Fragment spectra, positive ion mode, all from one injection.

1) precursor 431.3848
strong (>30%): 163.146 [C12H19+] 205.194 [C15H25+] 381.352 [C28H45+ (CH6O2 lost)] 399.360 [C28H47O+ (CH4O lost)] 431.387 [C29H51O2+ precursor]
medium (5-30%): 95.086 [C7H11+] 109.101 [C8H13+] 111.116 [C8H15+] 113.095 [C7H13O+] 121.101 [C9H13+] 133.101 [C10H13+] 135.119 149.132 [C11H17+] 161.132 [C12H17+] 175.147 [C13H19+] 177.163 [C13H21+] 179.140 189.163 [C14H21+] 191.178 [C14H23+] 206.198 217.192 [C16H25+] 219.211 [C16H27+] 271.236 315.267 [C22H35O+] 329.283 [C23H37O+] 382.352 400.366 413.369
Result: Tentative composition C29H51O2+. tR 805 s.

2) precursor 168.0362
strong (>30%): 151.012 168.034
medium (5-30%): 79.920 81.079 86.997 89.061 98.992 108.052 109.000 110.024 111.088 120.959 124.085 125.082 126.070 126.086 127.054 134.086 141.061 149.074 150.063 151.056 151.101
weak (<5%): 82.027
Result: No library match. Tentative formulas, best first: C4H7N3NaO3+ 0.12. tR 802 s.

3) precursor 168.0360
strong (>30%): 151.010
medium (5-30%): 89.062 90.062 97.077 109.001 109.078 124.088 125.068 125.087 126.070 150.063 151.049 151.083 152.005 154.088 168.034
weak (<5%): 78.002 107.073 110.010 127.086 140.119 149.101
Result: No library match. Formula: undetermined. Losses from the precursor: NH3 to 151.010. tR 802 s.

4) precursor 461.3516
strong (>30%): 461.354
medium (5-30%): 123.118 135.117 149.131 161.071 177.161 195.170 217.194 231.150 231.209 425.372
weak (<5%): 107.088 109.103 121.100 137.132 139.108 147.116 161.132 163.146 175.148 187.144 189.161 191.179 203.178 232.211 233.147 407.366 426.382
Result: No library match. Tentative formulas, best first: C31H45N2O+ 0.36. Losses from the precursor: HCl to 425.372. Fragments with one fitting formula: 135.117 C10H15+, 123.118 C9H15+. tR 801 s.

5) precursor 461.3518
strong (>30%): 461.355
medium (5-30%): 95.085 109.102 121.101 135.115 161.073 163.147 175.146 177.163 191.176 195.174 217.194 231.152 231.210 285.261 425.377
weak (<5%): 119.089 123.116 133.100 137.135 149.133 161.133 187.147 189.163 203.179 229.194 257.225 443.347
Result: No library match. Formula: undetermined. Losses from the precursor: HCl to 425.377. Fragments with one fitting formula: 149.133 C11H17+, 109.102 C8H13+. tR 799 s.

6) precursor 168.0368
strong (>30%): 151.010 [C4H4N2NaO3+ (NH3 lost)]
medium (5-30%): 83.076 108.998 109.019 124.083 125.089 126.066 126.095 127.063 150.102 151.095 152.008 [C3H3N3NaO3+ (CH4 lost)] 152.048 168.039 [C4H7N3NaO3+ precursor]
weak (<5%): 82.027 [C2H5NNaO+ (C2H2N2O2 lost)] 125.057 126.126 127.047 149.074 151.171
Result: Tentative composition C4H7N3NaO3+. tR 809 s.
Ranked candidates for C4H7N3O3 [M+Na]+: N-(carbamoylcarbamoyl)acetamide, CC(=O)NC(=O)NC(N)=O: 0.50 | other: 0.50

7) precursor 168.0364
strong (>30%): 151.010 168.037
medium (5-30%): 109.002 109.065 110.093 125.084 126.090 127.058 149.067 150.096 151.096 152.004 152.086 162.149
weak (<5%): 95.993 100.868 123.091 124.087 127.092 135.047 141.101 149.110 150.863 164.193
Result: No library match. Formula: undetermined. Losses from the precursor: NH3 to 151.010. tR 803 s.

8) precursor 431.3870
strong (>30%): 163.148 [C12H19+] 205.192 [C15H25+] 381.352 [C28H45+ (CH6O2 lost)] 399.362 [C28H47O+ (CH4O lost)] 431.387 [C29H51O2+ precursor]
medium (5-30%): 95.086 [C7H11+] 109.100 [C8H13+] 113.095 [C7H13O+] 121.100 [C9H13+] 123.116 [C9H15+] 135.116 [C10H15+] 147.118 [C11H15+] 149.132 [C11H17+] 161.132 [C12H17+] 175.147 [C13H19+] 177.164 [C13H21+] 179.140 189.163 [C14H21+] 191.178 [C14H23+] 203.176 217.192 [C16H25+] 219.211 [C16H27+] 271.238 315.264 329.282 [C23H37O+] 382.350 400.365 413.381 [C29H49O+ (H2O lost)]
Result: Tentative composition C29H51O2+. tR 806 s.

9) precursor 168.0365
strong (>30%): 151.010 [C4H4N2NaO3+ (NH3 lost)] 168.037 [C4H7N3NaO3+ precursor]
medium (5-30%): 107.082 109.001 [C2H2N2NaO2+ (C2H5NO lost)] 109.017 121.077 124.085 125.089 126.088 150.061 151.098 152.008 [C3H3N3NaO3+ (CH4 lost)]
weak (<5%): 82.029 [C4H4NO+ (H3N2NaO2 lost)] 97.028 108.048 108.876 125.023 133.022 141.014 149.020 151.039 151.063 153.142
Result: Tentative composition C4H7N3NaO3+. tR 804 s.
Ranked candidates for C4H7N3O3 [M+Na]+: N-(carbamoylcarbamoyl)acetamide, CC(=O)NC(=O)NC(N)=O: 0.50 | other: 0.50

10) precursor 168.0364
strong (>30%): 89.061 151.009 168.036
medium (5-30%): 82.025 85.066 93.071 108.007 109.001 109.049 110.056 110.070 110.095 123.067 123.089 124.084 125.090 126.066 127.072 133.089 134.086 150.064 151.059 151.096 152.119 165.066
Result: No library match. Formula: undetermined. Losses from the precursor: NH3 to 151.009. Fragments with one fitting formula: 93.071 C7H9+. tR 798 s.

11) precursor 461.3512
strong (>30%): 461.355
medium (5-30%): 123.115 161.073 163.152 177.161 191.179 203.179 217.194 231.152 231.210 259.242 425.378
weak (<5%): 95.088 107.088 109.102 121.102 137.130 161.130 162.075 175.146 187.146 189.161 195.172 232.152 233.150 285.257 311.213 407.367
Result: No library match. Formula: undetermined. Fragments with one fitting formula: 121.102 C9H13+, 109.102 C8H13+. tR 801 s.

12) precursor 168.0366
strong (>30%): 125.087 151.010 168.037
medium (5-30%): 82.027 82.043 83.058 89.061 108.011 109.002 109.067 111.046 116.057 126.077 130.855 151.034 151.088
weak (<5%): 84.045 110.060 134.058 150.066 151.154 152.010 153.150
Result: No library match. Formula: undetermined. Losses from the precursor: NH3 to 151.010. tR 805 s.

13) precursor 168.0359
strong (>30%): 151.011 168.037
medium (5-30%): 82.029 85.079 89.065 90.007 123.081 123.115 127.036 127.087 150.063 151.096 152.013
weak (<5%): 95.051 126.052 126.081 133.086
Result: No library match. Tentative formulas, best first: C4H7N3NaO3+ 0.13. tR 804 s.

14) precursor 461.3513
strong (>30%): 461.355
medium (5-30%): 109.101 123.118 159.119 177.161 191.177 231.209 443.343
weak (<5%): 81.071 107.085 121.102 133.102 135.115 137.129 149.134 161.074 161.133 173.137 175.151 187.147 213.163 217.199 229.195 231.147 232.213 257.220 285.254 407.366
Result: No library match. Formula: undetermined. Losses from the precursor: H2O to 443.343. Fragments with one fitting formula: 149.134 C11H17+, 123.118 C9H15+, 121.102 C9H13+, 81.071 C6H9+. tR 797 s.

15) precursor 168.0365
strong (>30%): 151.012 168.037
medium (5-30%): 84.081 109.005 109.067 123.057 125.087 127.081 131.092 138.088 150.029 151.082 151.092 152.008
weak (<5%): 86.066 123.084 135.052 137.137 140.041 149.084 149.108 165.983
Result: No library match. Tentative formulas, best first: C4H7N3NaO3+ 0.09. tR 808 s.

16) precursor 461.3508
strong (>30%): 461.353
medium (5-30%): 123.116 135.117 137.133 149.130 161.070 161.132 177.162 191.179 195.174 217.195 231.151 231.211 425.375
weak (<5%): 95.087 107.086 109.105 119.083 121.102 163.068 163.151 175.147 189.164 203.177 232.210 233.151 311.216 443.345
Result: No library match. Formula: undetermined. Losses from the precursor: HCl to 425.375. Fragments with one fitting formula: 135.117 C10H15+, 121.102 C9H13+, 107.086 C8H11+, 95.087 C7H11+. tR 800 s.

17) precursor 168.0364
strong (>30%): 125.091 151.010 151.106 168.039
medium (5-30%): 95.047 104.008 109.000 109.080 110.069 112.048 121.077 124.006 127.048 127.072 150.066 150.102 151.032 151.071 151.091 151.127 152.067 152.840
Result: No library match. Formula: undetermined. Losses from the precursor: NH3 to 151.010. tR 797 s.

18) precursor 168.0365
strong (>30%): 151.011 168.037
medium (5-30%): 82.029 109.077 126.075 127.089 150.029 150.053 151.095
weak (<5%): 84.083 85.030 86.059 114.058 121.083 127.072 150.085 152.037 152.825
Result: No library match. Tentative formulas, best first: C4H7N3NaO3+ 0.12. Losses from the precursor: NH3 to 151.011. tR 806 s.

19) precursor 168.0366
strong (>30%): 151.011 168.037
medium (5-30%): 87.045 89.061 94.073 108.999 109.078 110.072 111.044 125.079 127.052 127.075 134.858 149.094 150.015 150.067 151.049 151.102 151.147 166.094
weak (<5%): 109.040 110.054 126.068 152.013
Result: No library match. Formula: undetermined. Losses from the precursor: NH3 to 151.011. tR 796 s.

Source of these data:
Source given for the study: eudicotyledons
Instrument: Maxis II q-TOF
Preparation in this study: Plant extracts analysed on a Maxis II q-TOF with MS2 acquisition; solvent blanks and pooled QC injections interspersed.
This injection: material: main branch
Project: Various plant parts
Tags: Euphorbia, LC-MS
MassIVE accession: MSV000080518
